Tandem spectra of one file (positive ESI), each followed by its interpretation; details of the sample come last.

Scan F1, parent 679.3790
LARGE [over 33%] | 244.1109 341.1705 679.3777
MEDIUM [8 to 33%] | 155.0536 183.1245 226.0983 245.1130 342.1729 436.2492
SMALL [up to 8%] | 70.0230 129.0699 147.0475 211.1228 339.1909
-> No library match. No confident formula. Eluted at 2.5 min.

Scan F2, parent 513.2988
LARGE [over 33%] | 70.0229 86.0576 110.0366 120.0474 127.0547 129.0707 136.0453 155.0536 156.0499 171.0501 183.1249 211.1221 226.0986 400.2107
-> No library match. No confident formula. Low-mass fragments fit 127.0547 C10H7+. Eluted at 2.5 min.

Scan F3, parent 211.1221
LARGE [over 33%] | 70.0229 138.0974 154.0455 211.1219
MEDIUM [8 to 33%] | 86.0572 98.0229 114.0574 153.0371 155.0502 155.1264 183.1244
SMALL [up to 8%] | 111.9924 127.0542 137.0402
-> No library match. No confident formula. Low-mass fragments fit 127.0542 C10H7+. Eluted at 2.5 min.

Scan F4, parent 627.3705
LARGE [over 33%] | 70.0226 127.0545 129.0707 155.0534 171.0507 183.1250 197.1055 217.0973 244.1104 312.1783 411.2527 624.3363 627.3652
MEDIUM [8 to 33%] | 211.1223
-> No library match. No confident formula. Low-mass fragments fit 127.0545 C10H7+. Eluted at 2.5 min.

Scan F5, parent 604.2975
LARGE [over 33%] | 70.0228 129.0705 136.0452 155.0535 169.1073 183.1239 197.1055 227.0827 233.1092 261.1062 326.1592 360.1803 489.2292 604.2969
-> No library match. No confident formula. Eluted at 2.6 min.

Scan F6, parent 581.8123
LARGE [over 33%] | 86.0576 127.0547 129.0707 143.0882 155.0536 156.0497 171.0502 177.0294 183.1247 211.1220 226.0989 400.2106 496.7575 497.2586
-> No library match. No confident formula. Low-mass fragments fit 127.0547 C10H7+. Eluted at 2.6 min.

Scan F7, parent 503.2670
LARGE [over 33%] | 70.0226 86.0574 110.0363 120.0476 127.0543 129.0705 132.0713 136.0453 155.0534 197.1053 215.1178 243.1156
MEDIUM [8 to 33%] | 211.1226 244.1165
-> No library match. No confident formula. Low-mass fragments fit 127.0543 C10H7+. Eluted at 2.6 min.

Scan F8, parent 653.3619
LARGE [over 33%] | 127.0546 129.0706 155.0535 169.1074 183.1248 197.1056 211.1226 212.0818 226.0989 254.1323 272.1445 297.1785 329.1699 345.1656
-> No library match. No confident formula. Low-mass fragments fit 127.0546 C10H7+. Eluted at 2.6 min.

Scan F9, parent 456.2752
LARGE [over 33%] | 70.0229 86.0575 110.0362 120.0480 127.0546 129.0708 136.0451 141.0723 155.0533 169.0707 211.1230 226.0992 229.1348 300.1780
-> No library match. No confident formula. Low-mass fragments fit 127.0546 C10H7+. Eluted at 2.6 min.

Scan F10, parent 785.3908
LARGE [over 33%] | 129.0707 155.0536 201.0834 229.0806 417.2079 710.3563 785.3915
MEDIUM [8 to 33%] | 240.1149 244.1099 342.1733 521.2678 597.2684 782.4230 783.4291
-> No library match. No confident formula. Precursor loses C2H5NO2 to 710.3563. Eluted at 2.7 min.

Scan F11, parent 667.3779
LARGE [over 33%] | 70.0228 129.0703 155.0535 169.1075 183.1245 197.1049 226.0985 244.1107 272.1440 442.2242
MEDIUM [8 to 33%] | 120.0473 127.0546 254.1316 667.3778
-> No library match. No confident formula. Low-mass fragments fit 127.0546 C10H7+. Eluted at 2.7 min.

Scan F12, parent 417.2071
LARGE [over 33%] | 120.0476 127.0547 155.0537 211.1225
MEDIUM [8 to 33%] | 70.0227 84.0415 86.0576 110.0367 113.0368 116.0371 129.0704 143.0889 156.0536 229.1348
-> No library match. No confident formula. Low-mass fragments fit 127.0547 C10H7+. Eluted at 2.7 min.

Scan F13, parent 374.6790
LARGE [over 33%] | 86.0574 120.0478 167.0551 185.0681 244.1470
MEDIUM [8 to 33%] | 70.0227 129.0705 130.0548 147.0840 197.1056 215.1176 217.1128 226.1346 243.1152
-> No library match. No confident formula. Eluted at 2.7 min.

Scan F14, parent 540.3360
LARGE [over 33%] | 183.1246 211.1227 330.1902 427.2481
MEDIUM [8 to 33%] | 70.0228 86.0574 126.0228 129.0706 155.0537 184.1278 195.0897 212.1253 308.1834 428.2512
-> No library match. No confident formula. Eluted at 2.7 min.

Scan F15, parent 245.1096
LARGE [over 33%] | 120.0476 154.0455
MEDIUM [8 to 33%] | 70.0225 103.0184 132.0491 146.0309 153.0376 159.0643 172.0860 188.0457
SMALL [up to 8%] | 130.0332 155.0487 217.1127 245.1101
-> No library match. No confident formula. Precursor loses C3H9NO2 to 154.0455. Eluted at 2.8 min.

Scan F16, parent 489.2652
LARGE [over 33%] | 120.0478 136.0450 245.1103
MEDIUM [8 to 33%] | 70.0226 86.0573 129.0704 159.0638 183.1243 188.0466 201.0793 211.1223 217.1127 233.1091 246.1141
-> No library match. No confident formula. Eluted at 2.8 min.

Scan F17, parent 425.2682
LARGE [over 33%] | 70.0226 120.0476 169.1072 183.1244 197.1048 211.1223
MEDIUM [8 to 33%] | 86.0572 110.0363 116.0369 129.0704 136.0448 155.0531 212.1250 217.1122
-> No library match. No confident formula. Eluted at 2.8 min.

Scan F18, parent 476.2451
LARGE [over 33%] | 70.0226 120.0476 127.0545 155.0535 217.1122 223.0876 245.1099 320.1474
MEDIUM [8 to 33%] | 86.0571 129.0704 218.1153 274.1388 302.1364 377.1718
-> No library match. No confident formula. Low-mass fragments fit 127.0545 C10H7+. Eluted at 2.8 min.

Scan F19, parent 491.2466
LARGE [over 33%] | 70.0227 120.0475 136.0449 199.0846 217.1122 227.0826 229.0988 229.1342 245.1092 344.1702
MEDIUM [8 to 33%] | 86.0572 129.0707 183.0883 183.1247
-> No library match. No confident formula. Eluted at 2.8 min.

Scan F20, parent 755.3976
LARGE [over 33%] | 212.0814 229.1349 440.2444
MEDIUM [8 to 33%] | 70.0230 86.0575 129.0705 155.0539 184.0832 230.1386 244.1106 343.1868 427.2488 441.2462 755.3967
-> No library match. No confident formula. Eluted at 2.9 min.

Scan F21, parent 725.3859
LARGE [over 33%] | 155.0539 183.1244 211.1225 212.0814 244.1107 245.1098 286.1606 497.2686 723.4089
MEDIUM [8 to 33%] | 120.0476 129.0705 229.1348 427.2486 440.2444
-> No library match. No confident formula. Eluted at 2.9 min.

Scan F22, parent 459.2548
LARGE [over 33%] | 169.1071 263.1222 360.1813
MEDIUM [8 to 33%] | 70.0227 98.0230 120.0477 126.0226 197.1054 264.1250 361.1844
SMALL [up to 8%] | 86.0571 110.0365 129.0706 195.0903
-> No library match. No confident formula. Low-mass fragments fit 98.0230 C4H4NO2+. Eluted at 2.9 min.

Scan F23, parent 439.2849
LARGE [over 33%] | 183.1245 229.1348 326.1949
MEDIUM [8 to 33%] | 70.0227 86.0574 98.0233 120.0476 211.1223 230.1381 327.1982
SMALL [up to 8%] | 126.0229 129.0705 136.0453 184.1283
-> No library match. No confident formula. Low-mass fragments fit 98.0233 C4H4NO2+. Eluted at 2.9 min.

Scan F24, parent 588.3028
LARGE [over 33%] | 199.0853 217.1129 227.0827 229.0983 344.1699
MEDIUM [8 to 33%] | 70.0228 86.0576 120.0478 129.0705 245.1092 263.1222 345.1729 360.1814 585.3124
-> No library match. No confident formula. Eluted at 2.9 min.

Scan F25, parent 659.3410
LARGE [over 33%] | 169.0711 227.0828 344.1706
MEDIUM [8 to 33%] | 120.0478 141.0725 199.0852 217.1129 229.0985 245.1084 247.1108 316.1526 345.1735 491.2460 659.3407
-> Ion formula probably C32H47N6O9+. This spectrum alone may not be enough to confirm it. Eluted at 3.0 min.
Assigned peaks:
m/z 199.0852 C10H9N5+•
m/z 247.1108 C18H15O+
m/z 491.2460 C19H35N6O9+
m/z 659.3407 C32H47N6O9+ (precursor)
Ranked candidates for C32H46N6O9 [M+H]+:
CC(N)C(=O)N1CCCC1C(=O)NC(Cc1ccccc1)C(=O)N1CCCC1C(=O)NC(CCC(=O)O)C(=O)NC(C(=O)O)C(C)C (in silico): 0.15
none of these: 0.85

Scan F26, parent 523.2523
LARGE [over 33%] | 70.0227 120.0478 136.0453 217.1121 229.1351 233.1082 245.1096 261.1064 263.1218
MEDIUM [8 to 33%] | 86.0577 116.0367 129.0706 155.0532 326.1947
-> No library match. No confident formula. Eluted at 3.0 min.

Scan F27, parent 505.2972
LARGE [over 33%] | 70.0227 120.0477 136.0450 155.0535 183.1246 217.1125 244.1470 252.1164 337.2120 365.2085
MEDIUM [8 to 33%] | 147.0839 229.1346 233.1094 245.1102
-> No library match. No confident formula. Eluted at 3.0 min.

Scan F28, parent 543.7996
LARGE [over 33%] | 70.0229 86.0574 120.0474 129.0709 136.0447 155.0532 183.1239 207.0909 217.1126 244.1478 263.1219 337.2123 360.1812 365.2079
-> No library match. No confident formula. Eluted at 3.0 min.

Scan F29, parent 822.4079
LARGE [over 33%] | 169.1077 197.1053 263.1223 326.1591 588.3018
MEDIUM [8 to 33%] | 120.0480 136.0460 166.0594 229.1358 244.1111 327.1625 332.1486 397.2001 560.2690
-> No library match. No confident formula. Low-mass fragments fit 169.1077 C7H13N4O+. Eluted at 3.1 min.

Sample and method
Organism or sample type: Paenibacillus
Instrument: impact HD
Sample metadata: material: bacterial culture extract; treatment: coffee extract; medium: Nutrient Broth; time: 96 h
Title: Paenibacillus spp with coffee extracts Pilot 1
